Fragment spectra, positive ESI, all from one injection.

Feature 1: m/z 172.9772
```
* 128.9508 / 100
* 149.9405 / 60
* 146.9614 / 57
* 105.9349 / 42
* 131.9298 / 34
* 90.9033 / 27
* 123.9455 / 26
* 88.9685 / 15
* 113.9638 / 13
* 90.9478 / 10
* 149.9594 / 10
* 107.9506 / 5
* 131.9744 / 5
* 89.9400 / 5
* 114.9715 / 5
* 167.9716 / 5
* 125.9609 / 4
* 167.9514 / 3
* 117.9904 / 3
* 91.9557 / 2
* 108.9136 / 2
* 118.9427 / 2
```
Reads as inorganic or metal-containing ion. Estimated probability 0.80. Elutes at 21 s.

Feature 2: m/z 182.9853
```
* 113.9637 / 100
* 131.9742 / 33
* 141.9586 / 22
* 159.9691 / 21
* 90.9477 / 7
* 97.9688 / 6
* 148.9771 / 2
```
Reads as inorganic or metal-containing ion. Estimated probability 0.80. Elutes at 153 s.

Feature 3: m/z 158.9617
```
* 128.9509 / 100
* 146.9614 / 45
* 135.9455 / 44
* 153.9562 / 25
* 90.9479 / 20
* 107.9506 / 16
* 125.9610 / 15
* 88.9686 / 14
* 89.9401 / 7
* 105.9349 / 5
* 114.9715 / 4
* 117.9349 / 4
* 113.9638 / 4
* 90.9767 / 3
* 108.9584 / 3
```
Reads as inorganic or metal-containing ion. Estimated probability 0.80. Elutes at 43 s.

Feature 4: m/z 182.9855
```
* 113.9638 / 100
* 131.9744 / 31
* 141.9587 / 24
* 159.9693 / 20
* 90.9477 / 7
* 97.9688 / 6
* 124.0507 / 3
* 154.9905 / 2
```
Reads as inorganic or metal-containing ion. Estimated probability 0.80. Elutes at 258 s.

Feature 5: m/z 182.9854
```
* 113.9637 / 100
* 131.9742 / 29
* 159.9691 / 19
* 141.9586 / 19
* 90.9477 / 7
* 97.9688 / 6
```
Reads as inorganic or metal-containing ion. Estimated probability 0.80. Elutes at 98 s.

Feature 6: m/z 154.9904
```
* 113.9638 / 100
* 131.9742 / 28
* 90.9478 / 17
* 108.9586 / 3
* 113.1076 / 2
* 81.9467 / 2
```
Reads as inorganic or metal-containing ion. Estimated probability 0.80. Elutes at 273 s.

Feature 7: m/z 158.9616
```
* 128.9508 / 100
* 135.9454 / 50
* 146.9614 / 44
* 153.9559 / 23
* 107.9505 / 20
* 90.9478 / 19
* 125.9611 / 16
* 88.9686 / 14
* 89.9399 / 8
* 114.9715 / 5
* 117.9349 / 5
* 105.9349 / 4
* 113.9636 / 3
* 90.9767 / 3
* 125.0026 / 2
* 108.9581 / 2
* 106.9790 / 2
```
Reads as inorganic or metal-containing ion. Estimated probability 0.80. Elutes at 95 s.

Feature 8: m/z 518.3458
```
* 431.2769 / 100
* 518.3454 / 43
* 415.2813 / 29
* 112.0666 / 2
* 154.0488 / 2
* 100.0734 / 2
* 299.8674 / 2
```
Tentative composition C28H49NNaO6+. A better scan would help confirm this. Estimated probability 0.74. Elutes at 282 s.
Annotated peaks: 518.3454 C28H49NNaO6+ (precursor); 431.2769 C24H40NaO5+; 415.2813 C24H40NaO4+

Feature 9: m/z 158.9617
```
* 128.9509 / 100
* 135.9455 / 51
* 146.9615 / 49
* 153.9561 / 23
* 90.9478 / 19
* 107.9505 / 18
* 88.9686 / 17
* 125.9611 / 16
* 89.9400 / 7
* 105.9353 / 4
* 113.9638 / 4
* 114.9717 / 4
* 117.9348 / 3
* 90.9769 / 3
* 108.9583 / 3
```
Reads as inorganic or metal-containing ion. Estimated probability 0.80. Elutes at 69 s.

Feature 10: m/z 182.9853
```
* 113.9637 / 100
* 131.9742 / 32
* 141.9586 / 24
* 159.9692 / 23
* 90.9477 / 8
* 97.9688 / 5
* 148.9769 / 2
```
Reads as inorganic or metal-containing ion. Estimated probability 0.80. Elutes at 129 s.

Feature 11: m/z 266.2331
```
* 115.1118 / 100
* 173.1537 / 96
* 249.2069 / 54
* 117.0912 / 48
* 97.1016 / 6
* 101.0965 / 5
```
[M+NH4]+ of C13H28O4, probably Tri(propylene glycol) butyl ether, CCCCOCC(C)OCC(C)OCC(C)O. Class: Organooxygen compounds. Estimated probability 0.71. Elutes at 229 s.
Structure candidates for C13H28O4 [M+NH4]+, most likely first: Tri(propylene glycol) butyl ether, CCCCOCC(C)OCC(C)OCC(C)O (0.71); 3-[3-(3-butoxypropoxy)propoxy]propan-1-ol, CCCCOCCCOCCCOCCCO (0.08); other (0.21)
Annotated peaks: 249.2069 C13H29O4+; 173.1537 C10H21O2+ (*C(C)COC(C)COCCCC); 117.0912 C6H13O2+ (*CC(C)OCC(C)O); 115.1118 C7H15O+ (*C(C)COCCCC); 101.0965 C6H13O+; 97.1016 C7H13+

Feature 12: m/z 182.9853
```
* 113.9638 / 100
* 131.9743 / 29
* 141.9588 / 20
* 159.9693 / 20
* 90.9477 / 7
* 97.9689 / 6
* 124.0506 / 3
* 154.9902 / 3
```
Reads as inorganic or metal-containing ion. Estimated probability 0.80. Elutes at 284 s.

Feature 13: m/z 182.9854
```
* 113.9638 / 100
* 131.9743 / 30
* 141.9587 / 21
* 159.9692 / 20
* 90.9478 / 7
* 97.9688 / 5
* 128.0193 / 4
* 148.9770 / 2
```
Reads as inorganic or metal-containing ion. Estimated probability 0.80. Elutes at 20 s.

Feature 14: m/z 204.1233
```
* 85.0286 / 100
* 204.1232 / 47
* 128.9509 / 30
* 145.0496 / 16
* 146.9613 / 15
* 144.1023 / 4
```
Tentatively Acetylcarnitine, CC(=O)OC(CC(=O)O)C[N+](C)(C)C or a related isomer (C9H18NO4, [M]+). A better scan would help confirm this. Estimated probability 0.53. Elutes at 21 s.
Structure candidates, most likely first: Acetylcarnitine, CC(=O)OC(CC(=O)O)C[N+](C)(C)C as [M+H]+ (0.14); 4-acetyloxy-4-oxo-1-(trimethylazaniumyl)butan-2-olate, CC(=O)OC(=O)CC([O-])C[N+](C)(C)C as [M+H]+ (0.03); other (0.83)
Annotated peaks: 204.1232 C9H18NO4+ (precursor); 145.0496 C6H9O4+; 85.0286 C4H5O2+

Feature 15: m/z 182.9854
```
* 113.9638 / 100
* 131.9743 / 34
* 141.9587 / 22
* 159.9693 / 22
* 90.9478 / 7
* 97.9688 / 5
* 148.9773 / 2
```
Reads as inorganic or metal-containing ion. Estimated probability 0.80. Elutes at 51 s.

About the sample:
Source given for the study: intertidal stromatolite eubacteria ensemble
Acquired on: Q Exactive
Preparation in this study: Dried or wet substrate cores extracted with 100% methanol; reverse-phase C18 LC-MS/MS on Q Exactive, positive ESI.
This injection: setting: Middle of pool; extract: methanol (100%); material: stromatolite substrate core; core depth: top; time: day 1; method: C18 reverse phase, positive ESI, Q Exactive
Study: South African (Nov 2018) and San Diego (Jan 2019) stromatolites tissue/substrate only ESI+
